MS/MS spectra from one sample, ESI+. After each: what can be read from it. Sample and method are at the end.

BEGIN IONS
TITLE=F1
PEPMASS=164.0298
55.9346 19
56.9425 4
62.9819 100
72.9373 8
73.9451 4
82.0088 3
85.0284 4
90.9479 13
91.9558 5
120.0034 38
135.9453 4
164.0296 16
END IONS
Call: Reads as inorganic or metal-containing ion. Elutes at 89 s.

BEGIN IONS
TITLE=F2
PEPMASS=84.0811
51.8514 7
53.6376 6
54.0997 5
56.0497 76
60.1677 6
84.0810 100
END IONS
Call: Ion formula C5H10N+; adduct and structure open. A better scan would help confirm this. Elutes at 134 s.
Assigned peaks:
- 84.0810 = C5H10N+ (precursor)
- 56.0497 = C3H6N+
Structure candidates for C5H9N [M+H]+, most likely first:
- 0.13 Pentanenitrile, CCCCC#N
- 0.03 2-Methylbutyronitrile, CCC(C)C#N
- 0.84 something else

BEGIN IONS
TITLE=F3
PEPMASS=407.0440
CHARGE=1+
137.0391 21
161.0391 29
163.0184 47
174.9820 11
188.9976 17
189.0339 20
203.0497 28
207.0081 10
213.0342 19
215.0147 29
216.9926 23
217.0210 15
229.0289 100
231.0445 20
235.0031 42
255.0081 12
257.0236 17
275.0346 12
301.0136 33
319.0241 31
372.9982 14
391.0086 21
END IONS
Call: Reads as metal adduct ion. Elutes at 181 s.

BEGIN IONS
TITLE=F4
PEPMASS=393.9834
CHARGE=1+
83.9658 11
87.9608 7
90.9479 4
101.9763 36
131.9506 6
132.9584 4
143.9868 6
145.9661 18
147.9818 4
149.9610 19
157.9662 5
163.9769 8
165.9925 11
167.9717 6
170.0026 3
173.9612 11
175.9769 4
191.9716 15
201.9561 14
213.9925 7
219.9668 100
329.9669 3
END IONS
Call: Reads as inorganic or metal-containing ion. Elutes at 187 s.

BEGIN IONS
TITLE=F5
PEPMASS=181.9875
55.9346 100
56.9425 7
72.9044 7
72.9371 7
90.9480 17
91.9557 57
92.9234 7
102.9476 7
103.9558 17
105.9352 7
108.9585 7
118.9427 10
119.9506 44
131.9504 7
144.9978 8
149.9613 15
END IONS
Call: Reads as inorganic or metal-containing ion. Elutes at 565 s.

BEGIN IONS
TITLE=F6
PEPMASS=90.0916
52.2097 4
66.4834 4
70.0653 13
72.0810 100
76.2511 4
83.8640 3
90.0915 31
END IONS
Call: [M+H]+ of C4H11NO, probably Dimethylethanolamine, CN(C)CCO. Class: Organonitrogen compounds. Elutes at 1680 s.
Assigned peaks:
- 90.0915 = C4H12NO+ (precursor)
- 72.0810 = C4H10N+
Structure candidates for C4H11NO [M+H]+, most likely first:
- 0.77 Dimethylethanolamine, CN(C)CCO
- 0.23 something else

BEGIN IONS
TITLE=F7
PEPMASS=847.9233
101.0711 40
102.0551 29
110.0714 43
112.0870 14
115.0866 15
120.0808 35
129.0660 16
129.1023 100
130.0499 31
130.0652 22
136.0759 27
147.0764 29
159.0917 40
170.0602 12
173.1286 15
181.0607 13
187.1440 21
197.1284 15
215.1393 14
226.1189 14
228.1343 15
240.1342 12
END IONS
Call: No confident match or formula. Elutes at 1735 s.

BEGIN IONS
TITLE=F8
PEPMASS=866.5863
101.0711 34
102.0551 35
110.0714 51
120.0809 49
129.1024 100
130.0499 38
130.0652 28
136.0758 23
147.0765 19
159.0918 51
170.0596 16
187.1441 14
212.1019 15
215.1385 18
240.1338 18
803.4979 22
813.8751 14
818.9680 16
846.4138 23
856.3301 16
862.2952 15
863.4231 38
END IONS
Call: Unknown. Elutes at 1735 s.

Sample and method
Sample origin: Mus musculus
Mass spectrometer: Orbitrap ID-X
Preparation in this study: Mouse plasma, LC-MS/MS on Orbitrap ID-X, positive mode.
Material: plasma
Method: positive mode, Orbitrap ID-X
Study: Snake Metabolomics bothrops Daboia
Accession: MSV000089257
